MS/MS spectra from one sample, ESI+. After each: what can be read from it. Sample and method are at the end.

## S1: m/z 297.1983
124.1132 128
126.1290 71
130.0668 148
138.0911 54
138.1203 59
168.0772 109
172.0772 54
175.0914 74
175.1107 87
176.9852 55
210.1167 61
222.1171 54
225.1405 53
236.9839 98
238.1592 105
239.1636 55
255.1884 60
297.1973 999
Tentative composition C19H25N2O+. This scan alone may not settle the call. Retention 180 s.
Assigned peaks: 124.1132 = C8H14N+ (loss of C11H11NO); 126.1290 = C8H16N+ (loss of C11H9NO); 130.0668 = C9H8N+ (loss of C10H17NO); 138.0911 = C8H12NO+ (loss of C11H13N); 172.0772 = C11H10NO+ (loss of C8H15N); 175.1107 = C12H15O+ (loss of C7H10N2); 225.1405 = C15H17N2+ (loss of C4H8O); 238.1592 = C17H20N+ (loss of C2H5NO); 255.1884 = C17H23N2+ (loss of C2H2O); 297.1973 = C19H25N2O+ precursor

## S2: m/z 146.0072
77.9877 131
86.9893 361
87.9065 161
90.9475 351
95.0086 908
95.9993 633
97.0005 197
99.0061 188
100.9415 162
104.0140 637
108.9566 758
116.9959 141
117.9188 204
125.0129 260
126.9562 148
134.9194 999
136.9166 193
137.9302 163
Likely inorganic or metal-containing ion. This scan alone may not settle the call. Retention 170 s.

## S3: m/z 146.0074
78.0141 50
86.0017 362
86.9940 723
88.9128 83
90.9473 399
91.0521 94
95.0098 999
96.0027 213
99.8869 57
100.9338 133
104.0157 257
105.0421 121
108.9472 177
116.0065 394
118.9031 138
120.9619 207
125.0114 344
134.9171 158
Likely inorganic or metal-containing ion. This scan alone may not settle the call. Retention 187 s.

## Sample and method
Acquired on: Maxis II HD Bruker q-TOF
Run details: run type: standard
Project: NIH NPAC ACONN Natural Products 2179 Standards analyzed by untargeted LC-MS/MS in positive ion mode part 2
